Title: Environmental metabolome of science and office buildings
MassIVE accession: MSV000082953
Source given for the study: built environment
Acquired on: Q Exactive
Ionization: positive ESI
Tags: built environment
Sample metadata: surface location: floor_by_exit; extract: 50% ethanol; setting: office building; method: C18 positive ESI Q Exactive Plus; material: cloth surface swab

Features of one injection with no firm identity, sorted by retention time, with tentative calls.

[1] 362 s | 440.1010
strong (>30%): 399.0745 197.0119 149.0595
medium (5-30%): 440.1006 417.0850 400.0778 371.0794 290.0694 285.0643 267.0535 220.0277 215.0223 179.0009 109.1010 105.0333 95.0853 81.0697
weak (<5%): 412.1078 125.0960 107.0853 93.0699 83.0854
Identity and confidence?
Low-mass fragments fit 109.1010 C8H13+, 95.0853 C7H11+, 81.0697 C6H9+. Tentative formulas, best first: C14H27NNaO9S2+ (91% of fragment height). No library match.

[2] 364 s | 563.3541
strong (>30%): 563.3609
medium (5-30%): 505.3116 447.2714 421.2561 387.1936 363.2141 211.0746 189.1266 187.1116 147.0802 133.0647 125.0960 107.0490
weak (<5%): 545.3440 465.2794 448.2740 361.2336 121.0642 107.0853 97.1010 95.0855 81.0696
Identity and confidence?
Precursor loses H2O to 545.3440. Low-mass fragments fit 125.0960 C8H13O+, 121.0642 C8H9O+, 107.0853 C8H11+, 107.0490 C7H7O+, 97.1010 C7H13+, 95.0855 C7H11+, 81.0696 C6H9+. Tentative formulas, best first: C30H52NaO8+ (88% of fragment height). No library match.

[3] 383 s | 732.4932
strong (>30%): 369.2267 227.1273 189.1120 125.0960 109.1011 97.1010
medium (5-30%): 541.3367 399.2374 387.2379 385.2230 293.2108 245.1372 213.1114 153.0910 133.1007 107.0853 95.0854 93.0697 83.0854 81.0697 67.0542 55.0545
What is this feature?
Low-mass fragments fit 153.0910 C9H13O2+, 133.1007 C10H13+, 125.0960 C8H13O+, 109.1011 C8H13+, 107.0853 C8H11+, 97.1010 C7H13+, 95.0854 C7H11+, 93.0697 C7H9+, 83.0854 C6H11+, 81.0697 C6H9+, 67.0542 C5H7+, 55.0545 C4H7+. Tentative formulas, best first: C35H76NO10P2+ (100% of fragment height). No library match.

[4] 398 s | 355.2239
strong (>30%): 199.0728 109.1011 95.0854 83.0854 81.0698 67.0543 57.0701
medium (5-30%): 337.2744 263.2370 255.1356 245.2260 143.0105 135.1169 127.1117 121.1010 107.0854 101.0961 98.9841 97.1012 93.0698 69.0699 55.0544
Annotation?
Likely formula C16H35O6P ([M+H]+, ion C16H36O6P+). Estimated probability 0.86.
Possible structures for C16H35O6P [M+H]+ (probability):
CCCCOCCOP(=O)(OCCCC)OCCOCCCC (in silico): 0.21
something else: 0.79
Peak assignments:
m/z 55.0544 C4H7+
m/z 57.0701 C4H9+
m/z 67.0543 C5H7+
m/z 69.0699 C5H9+
m/z 81.0698 C6H9+
m/z 83.0854 C6H11+
m/z 93.0698 C7H9+
m/z 95.0854 C7H11+
m/z 97.1012 C7H13+
m/z 98.9841 H4O4P+
m/z 101.0961 C6H13O+
m/z 107.0854 C8H11+
m/z 109.1011 C8H13+
m/z 121.1010 C9H13+
m/z 127.1117 C8H15O+
m/z 135.1169 C10H15+
m/z 143.0105 C2H8O5P+
m/z 199.0728 C6H16O5P+
m/z 255.1356 C10H24O5P+

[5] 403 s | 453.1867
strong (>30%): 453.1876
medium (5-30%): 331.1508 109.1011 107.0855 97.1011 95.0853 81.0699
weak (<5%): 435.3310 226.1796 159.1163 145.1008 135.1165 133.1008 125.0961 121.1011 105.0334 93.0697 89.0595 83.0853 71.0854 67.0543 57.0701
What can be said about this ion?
Likely formula C24H30O7 ([M+Na]+, ion C24H30NaO7+). Estimated probability 0.85.
Peak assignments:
m/z 57.0701 C4H9+
m/z 67.0543 C5H7+
m/z 71.0854 C5H11+
m/z 81.0699 C6H9+
m/z 83.0853 C6H11+
m/z 93.0697 C7H9+
m/z 95.0853 C7H11+
m/z 97.1011 C7H13+
m/z 105.0334 C7H5O+
m/z 107.0855 C8H11+
m/z 109.1011 C8H13+
m/z 121.1011 C9H13+
m/z 125.0961 C8H13O+
m/z 133.1008 C10H13+
m/z 135.1165 C10H15+
m/z 145.1008 C11H13+
m/z 159.1163 C12H15+
m/z 331.1508 C17H24NaO5+
m/z 453.1876 C24H30NaO7+ precursor

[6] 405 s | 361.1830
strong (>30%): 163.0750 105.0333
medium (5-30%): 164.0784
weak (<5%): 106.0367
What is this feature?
Tentatively Di(propylene glycol) dibenzoate, CC(COCC(C)OC(=O)c1ccccc1)OC(=O)c1ccccc1 or a related isomer (C20H22O5, [M+NH4]+). The selected precursor is its M+1 isotope peak. Estimated probability 0.58.

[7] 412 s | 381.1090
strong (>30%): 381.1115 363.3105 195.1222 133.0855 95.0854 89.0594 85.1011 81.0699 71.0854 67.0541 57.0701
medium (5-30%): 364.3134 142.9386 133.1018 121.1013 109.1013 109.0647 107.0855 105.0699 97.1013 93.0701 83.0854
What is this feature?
Low-mass fragments fit 133.0855 C6H13O3+, 121.1013 C9H13+, 109.1013 C8H13+, 109.0647 C7H9O+, 107.0855 C8H11+, 105.0699 C8H9+, 97.1013 C7H13+, 95.0854 C7H11+, 93.0701 C7H9+, 89.0594 C4H9O2+, 85.1011 C6H13+, 83.0854 C6H11+, 81.0699 C6H9+, 71.0854 C5H11+, 67.0541 C5H7+, 57.0701 C4H9+. Possible markers: 133.0855 (polyethylene glycol unit), 89.0594 (polyethylene glycol unit). Tentative formulas, best first: C18H22O7P+ (84% of fragment height). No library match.

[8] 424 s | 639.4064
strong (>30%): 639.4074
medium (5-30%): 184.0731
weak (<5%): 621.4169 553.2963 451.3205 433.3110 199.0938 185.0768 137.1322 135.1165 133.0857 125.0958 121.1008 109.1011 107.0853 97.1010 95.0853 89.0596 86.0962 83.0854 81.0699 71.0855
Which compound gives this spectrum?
Low-mass fragments fit 137.1322 C10H17+, 135.1165 C10H15+, 133.0857 C6H13O3+, 125.0958 C8H13O+, 121.1008 C9H13+, 109.1011 C8H13+, 107.0853 C8H11+, 97.1010 C7H13+, 95.0853 C7H11+, 89.0596 C4H9O2+, 86.0962 C5H12N+, 83.0854 C6H11+, 81.0699 C6H9+, 71.0855 C5H11+. Possible markers: 89.0596 (polyethylene glycol unit). Formula: undetermined. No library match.

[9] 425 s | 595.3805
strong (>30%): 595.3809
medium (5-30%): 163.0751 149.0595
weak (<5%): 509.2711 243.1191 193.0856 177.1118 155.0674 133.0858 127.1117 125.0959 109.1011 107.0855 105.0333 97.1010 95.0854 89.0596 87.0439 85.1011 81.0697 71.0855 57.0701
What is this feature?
Ion formula probably C31H56NaO9+. Estimated probability 0.71.
Possible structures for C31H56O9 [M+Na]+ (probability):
CCCCCCC(C)(C)c1ccc(OCCOCCOCCOCCOCCOCCOCCOCCO)cc1: 0.20
CCCCCCCCCc1ccc(OCCOCCOCCOCCOCCOCCOCCOCCO)cc1: 0.04
CCC(C)(C)CC(C)(C)c1ccc(OCCOCCOCCOCCOCCOCCOCCOCCO)cc1 (in silico): 0.03
something else: 0.73
Peak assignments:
m/z 57.0701 C4H9+
m/z 71.0855 C5H11+
m/z 81.0697 C6H9+
m/z 85.1011 C6H13+
m/z 87.0439 C4H7O2+
m/z 95.0854 C7H11+
m/z 97.1010 C7H13+
m/z 105.0333 C7H5O+
m/z 107.0855 C8H11+
m/z 109.1011 C8H13+
m/z 125.0959 C8H13O+
m/z 127.1117 C8H15O+
m/z 149.0595 C9H9O2+
m/z 155.0674 C6H12NaO3+
m/z 163.0751 C10H11O2+
m/z 193.0856 C11H13O3+
m/z 243.1191 C10H20NaO5+
m/z 509.2711 C25H42NaO9+ (C6H14 lost)
m/z 595.3809 C31H56NaO9+ precursor

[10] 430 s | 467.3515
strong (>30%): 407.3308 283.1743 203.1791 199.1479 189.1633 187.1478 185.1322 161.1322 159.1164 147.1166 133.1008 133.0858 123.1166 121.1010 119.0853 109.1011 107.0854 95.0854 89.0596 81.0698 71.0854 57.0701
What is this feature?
Ion formula probably C31H47O3+. This spectrum alone may not be enough to confirm it. Estimated probability 0.69.
Peak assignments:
m/z 57.0701 C4H9+
m/z 71.0854 C5H11+
m/z 81.0698 C6H9+
m/z 95.0854 C7H11+
m/z 107.0854 C8H11+
m/z 109.1011 C8H13+
m/z 119.0853 C9H11+
m/z 121.1010 C9H13+
m/z 123.1166 C9H15+
m/z 133.1008 C10H13+
m/z 147.1166 C11H15+
m/z 159.1164 C12H15+
m/z 161.1322 C12H17+
m/z 185.1322 C14H17+
m/z 187.1478 C14H19+
m/z 189.1633 C14H21+
m/z 199.1479 C15H19+
m/z 203.1791 C15H23+
m/z 407.3308 C29H43O+ (C2H4O2 lost)

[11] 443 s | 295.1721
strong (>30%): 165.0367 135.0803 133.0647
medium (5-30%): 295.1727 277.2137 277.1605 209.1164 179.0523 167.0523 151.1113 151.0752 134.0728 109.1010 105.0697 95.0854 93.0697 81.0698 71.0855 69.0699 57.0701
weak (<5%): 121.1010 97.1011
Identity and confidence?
Ion formula probably C17H27O2S+. This scan alone may not settle the call. Estimated probability 0.78.
Peak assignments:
m/z 57.0701 C4H9+
m/z 69.0699 C5H9+
m/z 71.0855 C5H11+
m/z 81.0698 C6H9+
m/z 93.0697 C7H9+
m/z 95.0854 C7H11+
m/z 97.1011 C7H13+
m/z 105.0697 C8H9+
m/z 109.1010 C8H13+
m/z 121.1010 C9H13+
m/z 133.0647 C9H9O+
m/z 134.0728 C9H10O+•
m/z 135.0803 C9H11O+
m/z 151.0752 C9H11O2+
m/z 151.1113 C10H15O+
m/z 165.0367 C9H9OS+
m/z 167.0523 C9H11OS+
m/z 179.0523 C10H11OS+
m/z 295.1727 C17H27O2S+ precursor

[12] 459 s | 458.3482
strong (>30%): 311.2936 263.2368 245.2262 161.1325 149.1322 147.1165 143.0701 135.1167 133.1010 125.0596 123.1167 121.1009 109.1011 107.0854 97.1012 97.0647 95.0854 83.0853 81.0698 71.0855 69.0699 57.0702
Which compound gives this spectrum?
Likely formula C25H44O6 ([M+NH4]+, ion C25H48NO6+). Estimated probability 0.79.
Peak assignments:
m/z 57.0702 C4H9+
m/z 69.0699 C5H9+
m/z 71.0855 C5H11+
m/z 81.0698 C6H9+
m/z 83.0853 C6H11+
m/z 95.0854 C7H11+
m/z 97.0647 C6H9O+
m/z 97.1012 C7H13+
m/z 107.0854 C8H11+
m/z 109.1011 C8H13+
m/z 121.1009 C9H13+
m/z 123.1167 C9H15+
m/z 125.0596 C7H9O2+
m/z 133.1010 C10H13+
m/z 135.1167 C10H15+
m/z 143.0701 C7H11O3+
m/z 147.1165 C11H15+
m/z 149.1322 C11H17+
m/z 161.1325 C12H17+
m/z 245.2262 C18H29+
m/z 263.2368 C18H31O+
m/z 311.2936 C20H39O2+

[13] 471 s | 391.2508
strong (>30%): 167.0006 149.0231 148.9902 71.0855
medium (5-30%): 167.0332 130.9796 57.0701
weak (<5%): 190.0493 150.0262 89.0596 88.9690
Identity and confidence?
Ion formula probably C20H39O5S+. This spectrum alone may not be enough to confirm it. Estimated probability 0.52.
Peak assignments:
m/z 57.0701 C4H9+
m/z 71.0855 C5H11+
m/z 130.9796 C4H3O3S+
m/z 148.9902 C4H5O4S+
m/z 167.0006 C4H7O5S+

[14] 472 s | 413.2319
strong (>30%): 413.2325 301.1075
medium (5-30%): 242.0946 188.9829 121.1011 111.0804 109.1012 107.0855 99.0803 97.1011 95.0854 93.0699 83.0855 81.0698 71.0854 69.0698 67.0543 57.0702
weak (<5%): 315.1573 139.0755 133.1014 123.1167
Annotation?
Low-mass fragments fit 139.0755 C8H11O2+, 133.1014 C10H13+, 123.1167 C9H15+, 121.1011 C9H13+, 111.0804 C7H11O+, 109.1012 C8H13+, 107.0855 C8H11+, 99.0803 C6H11O+, 97.1011 C7H13+, 95.0854 C7H11+, 93.0699 C7H9+, 83.0855 C6H11+, 81.0698 C6H9+, 71.0854 C5H11+, 69.0698 C5H9+, 67.0543 C5H7+, 57.0702 C4H9+. Formula: undetermined. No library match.

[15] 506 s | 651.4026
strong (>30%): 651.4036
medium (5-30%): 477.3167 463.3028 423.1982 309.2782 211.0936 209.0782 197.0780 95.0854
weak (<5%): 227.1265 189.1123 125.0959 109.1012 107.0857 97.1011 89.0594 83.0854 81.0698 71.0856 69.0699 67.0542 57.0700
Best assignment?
Low-mass fragments fit 125.0959 C8H13O+, 109.1012 C8H13+, 107.0857 C8H11+, 97.1011 C7H13+, 95.0854 C7H11+, 89.0594 C4H9O2+, 83.0854 C6H11+, 81.0698 C6H9+, 71.0856 C5H11+, 69.0699 C5H9+, 67.0542 C5H7+, 57.0700 C4H9+. Possible markers: 89.0594 (polyethylene glycol unit). Formula: undetermined. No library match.

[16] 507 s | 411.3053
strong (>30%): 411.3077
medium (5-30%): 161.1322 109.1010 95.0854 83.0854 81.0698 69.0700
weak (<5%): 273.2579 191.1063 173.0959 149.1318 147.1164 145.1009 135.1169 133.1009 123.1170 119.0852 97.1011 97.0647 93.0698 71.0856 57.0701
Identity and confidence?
Low-mass fragments fit 161.1322 C12H17+, 149.1318 C11H17+, 147.1164 C11H15+, 145.1009 C11H13+, 135.1169 C10H15+, 133.1009 C10H13+, 123.1170 C9H15+, 119.0852 C9H11+, 109.1010 C8H13+, 97.1011 C7H13+, 97.0647 C6H9O+, 95.0854 C7H11+, 93.0698 C7H9+, 83.0854 C6H11+, 81.0698 C6H9+, 71.0856 C5H11+, 69.0700 C5H9+, 57.0701 C4H9+. Formula: undetermined. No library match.

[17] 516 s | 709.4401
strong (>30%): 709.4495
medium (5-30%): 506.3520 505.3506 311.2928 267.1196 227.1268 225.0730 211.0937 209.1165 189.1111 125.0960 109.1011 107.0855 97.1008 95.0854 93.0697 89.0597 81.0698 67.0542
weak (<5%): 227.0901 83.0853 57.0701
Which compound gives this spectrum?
Low-mass fragments fit 125.0960 C8H13O+, 109.1011 C8H13+, 107.0855 C8H11+, 97.1008 C7H13+, 95.0854 C7H11+, 93.0697 C7H9+, 89.0597 C4H9O2+, 83.0853 C6H11+, 81.0698 C6H9+, 67.0542 C5H7+, 57.0701 C4H9+. Possible markers: 89.0597 (polyethylene glycol unit). Formula: undetermined. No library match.

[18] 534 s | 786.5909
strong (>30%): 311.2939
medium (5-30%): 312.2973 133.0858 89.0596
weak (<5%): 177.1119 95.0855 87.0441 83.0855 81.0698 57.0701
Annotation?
Tentatively CCCCCCCCCCCCCCCCCC(=O)OCCOCCOCCOCCOCCOCCOCCOCCOCCOCCOCCO or a related isomer (C40H80O13, [M+NH4]+). Likely class: Fatty Acyls. Estimated probability 0.68.
Possible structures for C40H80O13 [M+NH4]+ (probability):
CCCCCCCCCCCCCCCCCC(=O)OCCOCCOCCOCCOCCOCCOCCOCCOCCOCCOCCO: 0.68
something else: 0.32
Peak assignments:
m/z 89.0596 C4H9O2+
m/z 133.0858 C6H13O3+
m/z 311.2939 C20H39O2+

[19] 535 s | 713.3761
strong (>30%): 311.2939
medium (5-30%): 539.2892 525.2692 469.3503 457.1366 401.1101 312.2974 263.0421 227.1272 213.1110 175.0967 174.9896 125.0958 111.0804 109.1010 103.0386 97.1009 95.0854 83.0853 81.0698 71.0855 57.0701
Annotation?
Low-mass fragments fit 125.0958 C8H13O+, 111.0804 C7H11O+, 109.1010 C8H13+, 103.0386 C4H7O3+, 97.1009 C7H13+, 95.0854 C7H11+, 83.0853 C6H11+, 81.0698 C6H9+, 71.0855 C5H11+, 57.0701 C4H9+. Formula: undetermined. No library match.

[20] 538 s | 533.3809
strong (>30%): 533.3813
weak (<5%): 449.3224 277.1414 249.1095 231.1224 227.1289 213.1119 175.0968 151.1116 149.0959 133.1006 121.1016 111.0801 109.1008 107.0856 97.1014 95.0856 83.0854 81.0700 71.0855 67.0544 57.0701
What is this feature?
Likely formula C30H54O6 ([M+Na]+, ion C30H54NaO6+). This scan alone may not settle the call. Estimated probability 0.89.
Peak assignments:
m/z 57.0701 C4H9+
m/z 67.0544 C5H7+
m/z 71.0855 C5H11+
m/z 81.0700 C6H9+
m/z 83.0854 C6H11+
m/z 95.0856 C7H11+
m/z 97.1014 C7H13+
m/z 107.0856 C8H11+
m/z 109.1008 C8H13+
m/z 111.0801 C7H11O+
m/z 121.1016 C9H13+
m/z 133.1006 C10H13+
m/z 149.0959 C10H13O+
m/z 151.1116 C10H15O+
m/z 175.0968 C8H15O4+
m/z 213.1119 C11H17O4+
m/z 231.1224 C11H19O5+
m/z 249.1095 C12H18NaO4+
m/z 277.1414 C14H22NaO4+
m/z 449.3224 C25H46NaO5+ (C5H8O lost)
m/z 533.3813 C30H54NaO6+ precursor

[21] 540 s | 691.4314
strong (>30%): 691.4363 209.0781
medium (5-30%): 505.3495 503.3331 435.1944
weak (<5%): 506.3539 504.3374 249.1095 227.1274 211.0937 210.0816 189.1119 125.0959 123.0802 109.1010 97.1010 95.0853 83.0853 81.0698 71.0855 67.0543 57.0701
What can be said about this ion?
Low-mass fragments fit 125.0959 C8H13O+, 123.0802 C8H11O+, 97.1010 C7H13+, 95.0853 C7H11+, 81.0698 C6H9+, 71.0855 C5H11+, 57.0701 C4H9+. Formula: undetermined. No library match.

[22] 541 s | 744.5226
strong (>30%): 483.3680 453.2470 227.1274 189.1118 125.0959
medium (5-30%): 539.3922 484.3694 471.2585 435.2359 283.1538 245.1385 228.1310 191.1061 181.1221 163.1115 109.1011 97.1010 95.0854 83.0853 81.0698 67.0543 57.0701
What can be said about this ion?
Ion formula probably C40H74NO11+.
Peak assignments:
m/z 57.0701 C4H9+
m/z 67.0543 C5H7+
m/z 81.0698 C6H9+
m/z 83.0853 C6H11+
m/z 95.0854 C7H11+
m/z 97.1010 C7H13+
m/z 109.1011 C8H13+
m/z 125.0959 C8H13O+
m/z 163.1115 C11H15O+
m/z 181.1221 C11H17O2+
m/z 189.1118 C9H17O4+
m/z 191.1061 C12H15O2+
m/z 227.1274 C12H19O4+
m/z 245.1385 C12H21O5+
m/z 283.1538 C15H23O5+
m/z 471.2585 C24H39O9+
m/z 483.3680 C28H51O6+
m/z 539.3922 C31H55O7+
